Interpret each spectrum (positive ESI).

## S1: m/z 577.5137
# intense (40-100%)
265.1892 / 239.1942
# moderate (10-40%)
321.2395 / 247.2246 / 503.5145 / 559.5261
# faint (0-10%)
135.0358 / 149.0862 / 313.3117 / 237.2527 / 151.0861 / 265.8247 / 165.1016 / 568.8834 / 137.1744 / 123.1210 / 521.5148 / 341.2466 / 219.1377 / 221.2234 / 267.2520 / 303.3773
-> Tentative composition C37H69O4+. A better scan would help confirm this. Eluted at 56.8 min.

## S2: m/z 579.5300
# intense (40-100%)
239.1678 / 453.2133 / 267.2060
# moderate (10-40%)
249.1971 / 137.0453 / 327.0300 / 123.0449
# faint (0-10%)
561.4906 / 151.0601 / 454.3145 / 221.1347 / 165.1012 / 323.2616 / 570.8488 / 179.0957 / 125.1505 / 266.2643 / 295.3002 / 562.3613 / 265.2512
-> Composition C37H71O4+; not identified further. A better scan would help confirm this. Eluted at 57.2 min.

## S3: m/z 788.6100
# intense (40-100%)
183.9909 [C7H5O4P+•]
# moderate (10-40%)
647.5935 [C42H79O4+ (loss of C2H8NO4P)] / 603.5421
# faint (0-10%)
184.9736
-> Tentative composition C44H87NO8P+. A better scan would help confirm this. Eluted at 56.5 min.

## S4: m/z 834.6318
# intense (40-100%)
474.3668 [C26H53NO4P+]
# moderate (10-40%)
361.2545 / 816.6616
# faint (0-10%)
693.6341 / 475.0394 / 184.0141
-> Composition C49H89NO7P+; not identified further. A better scan would help confirm this. Eluted at 56.6 min.

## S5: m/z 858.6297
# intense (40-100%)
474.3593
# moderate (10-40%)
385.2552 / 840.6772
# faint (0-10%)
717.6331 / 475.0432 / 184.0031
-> Composition C51H89NO7P+; not identified further. Class: Glycerophospholipids. A better scan would help confirm this. Eluted at 55.9 min.

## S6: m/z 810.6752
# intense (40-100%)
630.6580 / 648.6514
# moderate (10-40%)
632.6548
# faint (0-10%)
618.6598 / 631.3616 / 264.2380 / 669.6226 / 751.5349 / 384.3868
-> Tentative composition C48H92NO8+. A better scan would help confirm this. Eluted at 57.0 min.

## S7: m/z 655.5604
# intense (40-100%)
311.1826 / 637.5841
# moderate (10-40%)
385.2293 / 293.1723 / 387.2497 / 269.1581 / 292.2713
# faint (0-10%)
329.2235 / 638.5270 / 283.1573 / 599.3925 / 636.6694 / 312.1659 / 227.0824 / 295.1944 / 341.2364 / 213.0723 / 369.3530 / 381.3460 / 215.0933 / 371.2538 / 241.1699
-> Composition C43H75O4+; not identified further. A better scan would help confirm this. Some main peaks are unassigned, so the spectrum may be mixed. Eluted at 56.5 min.

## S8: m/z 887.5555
# intense (40-100%)
627.5209 / 282.9596
# moderate (10-40%)
605.5278
# faint (0-10%)
869.6478 / 828.6798 / 341.3015 [C21H41O3+] / 343.2629 / 603.3064 / 583.2817 / 628.4795 / 704.6661
-> Likely formula C47H83O13P ([M+H]+, ion C47H84O13P+). Eluted at 56.3 min.

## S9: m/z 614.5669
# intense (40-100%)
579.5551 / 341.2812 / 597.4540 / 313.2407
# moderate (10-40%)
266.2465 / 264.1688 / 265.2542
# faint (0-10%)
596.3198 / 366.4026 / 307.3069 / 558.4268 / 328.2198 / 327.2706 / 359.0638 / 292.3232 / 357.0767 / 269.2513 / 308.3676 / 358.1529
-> A weak lead: Cer 37:0;O4, C37H75NO5, [M+H]+. Eluted at 57.2 min.

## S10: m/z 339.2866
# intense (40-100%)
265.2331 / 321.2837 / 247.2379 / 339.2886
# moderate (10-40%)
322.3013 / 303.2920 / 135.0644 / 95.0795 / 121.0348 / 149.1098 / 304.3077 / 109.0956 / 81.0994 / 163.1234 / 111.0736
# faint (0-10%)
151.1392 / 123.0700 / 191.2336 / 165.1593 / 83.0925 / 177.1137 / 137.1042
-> Composition C21H39O3+; not identified further. A better scan would help confirm this. Some main peaks are unassigned, so the spectrum may be mixed. Eluted at 56.3 min.

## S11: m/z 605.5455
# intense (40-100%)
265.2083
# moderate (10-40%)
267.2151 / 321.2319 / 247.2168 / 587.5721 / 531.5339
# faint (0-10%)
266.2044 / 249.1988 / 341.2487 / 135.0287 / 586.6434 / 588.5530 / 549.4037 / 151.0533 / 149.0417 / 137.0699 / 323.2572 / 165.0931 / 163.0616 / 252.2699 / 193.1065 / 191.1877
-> Tentative composition C39H73O4+. A better scan would help confirm this. Eluted at 55.9 min.

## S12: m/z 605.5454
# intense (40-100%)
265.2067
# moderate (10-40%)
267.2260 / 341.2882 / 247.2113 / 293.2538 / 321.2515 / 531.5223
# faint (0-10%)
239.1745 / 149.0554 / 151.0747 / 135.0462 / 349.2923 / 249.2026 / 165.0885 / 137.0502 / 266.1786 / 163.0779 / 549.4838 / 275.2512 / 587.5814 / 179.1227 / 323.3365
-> Composition C39H73O4+; not identified further. A better scan would help confirm this. Eluted at 57.0 min.

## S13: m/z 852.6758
# intense (40-100%)
184.0112
# moderate (10-40%)
792.6265 / 711.6614 [C48H87O3+ (loss of C2H8NO4P)] / 793.6335 [C47H88NO6P+•]
# faint (0-10%)
653.5831 [C44H77O3+ (loss of C6H18NO4P)] / 710.6561 [C44H89NO3P+ (loss of C6H6O4)] / 579.5249 / 835.5151 / 184.9614 / 551.5199 / 794.6102 / 791.6508 / 834.5323
-> Likely formula C50H94NO7P ([M+H]+, ion C50H95NO7P+). Class: Glycerophospholipids. A better scan would help confirm this. Eluted at 56.8 min.

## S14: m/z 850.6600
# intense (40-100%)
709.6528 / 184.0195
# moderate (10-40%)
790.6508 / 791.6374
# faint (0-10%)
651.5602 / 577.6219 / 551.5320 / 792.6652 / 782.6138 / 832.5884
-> Tentative composition C50H93NO7P+. A better scan would help confirm this. Eluted at 55.9 min.

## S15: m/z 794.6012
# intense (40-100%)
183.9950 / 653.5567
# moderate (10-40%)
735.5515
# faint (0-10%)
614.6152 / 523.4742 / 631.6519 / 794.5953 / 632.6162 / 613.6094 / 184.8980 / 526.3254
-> Tentative composition C46H85NO7P+. A better scan would help confirm this. Eluted at 57.2 min.

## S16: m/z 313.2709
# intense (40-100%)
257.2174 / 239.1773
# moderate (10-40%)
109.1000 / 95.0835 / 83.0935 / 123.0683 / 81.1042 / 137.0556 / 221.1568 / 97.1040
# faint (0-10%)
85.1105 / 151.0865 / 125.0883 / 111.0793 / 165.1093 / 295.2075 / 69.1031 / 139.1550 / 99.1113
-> Composition C19H37O3+; not identified further. A better scan would help confirm this. Some main peaks are unassigned, so the spectrum may be mixed. Eluted at 56.7 min.

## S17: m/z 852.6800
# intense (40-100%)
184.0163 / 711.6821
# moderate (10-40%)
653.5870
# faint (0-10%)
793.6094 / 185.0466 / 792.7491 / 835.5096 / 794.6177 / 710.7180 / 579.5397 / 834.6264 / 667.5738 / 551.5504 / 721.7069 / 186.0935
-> Tentative composition C50H95NO7P+. A better scan would help confirm this. Eluted at 55.7 min.

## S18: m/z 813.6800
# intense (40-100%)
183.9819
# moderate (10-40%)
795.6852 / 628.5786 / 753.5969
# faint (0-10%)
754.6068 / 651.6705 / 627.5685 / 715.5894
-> Tentative composition C47H94N2O6P+. A better scan would help confirm this. Some main peaks are unassigned, so the spectrum may be mixed. Eluted at 56.6 min.

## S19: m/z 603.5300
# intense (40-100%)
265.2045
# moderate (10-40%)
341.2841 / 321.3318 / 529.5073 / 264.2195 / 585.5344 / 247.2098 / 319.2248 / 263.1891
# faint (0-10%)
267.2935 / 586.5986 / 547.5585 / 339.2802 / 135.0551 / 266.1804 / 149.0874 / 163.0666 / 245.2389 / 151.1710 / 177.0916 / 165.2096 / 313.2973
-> Tentative composition C39H71O4+. Eluted at 56.3 min.

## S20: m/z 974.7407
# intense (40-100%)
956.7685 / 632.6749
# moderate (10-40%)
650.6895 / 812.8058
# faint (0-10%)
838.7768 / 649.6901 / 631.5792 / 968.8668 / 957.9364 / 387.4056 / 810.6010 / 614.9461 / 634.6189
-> Tentative composition C54H104NO13+. A better scan would help confirm this. Some main peaks are unassigned, so the spectrum may be mixed. Eluted at 56.7 min.

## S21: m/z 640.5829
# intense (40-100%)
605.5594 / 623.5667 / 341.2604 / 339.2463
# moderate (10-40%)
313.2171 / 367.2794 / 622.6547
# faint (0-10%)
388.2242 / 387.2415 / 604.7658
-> Composition C39H78NO5+; not identified further. A better scan would help confirm this. Some main peaks are unassigned, so the spectrum may be mixed. Eluted at 56.9 min.

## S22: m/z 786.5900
# intense (40-100%)
184.0356 [C4H11NO5P+]
# moderate (10-40%)
624.6552 / 645.6448
# faint (0-10%)
447.3389 / 448.3003 / 768.6481 / 446.3352 / 391.2573 / 522.3744
-> Tentative composition C44H85NO8P+. Class: Glycerophospholipids. A better scan would help confirm this. Eluted at 56.5 min.

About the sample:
Organism: Homo sapiens
MS platform: LTQ Orbitrap Velos
Preparation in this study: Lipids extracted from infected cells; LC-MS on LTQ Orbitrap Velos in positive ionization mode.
Sample metadata: material: cells; dose: MOI 5; strain: 2B4; time: 72 h post-infection; method: lipidomics, positive ionization, LTQ Orbitrap Velos; treatment: mock infection
Dataset: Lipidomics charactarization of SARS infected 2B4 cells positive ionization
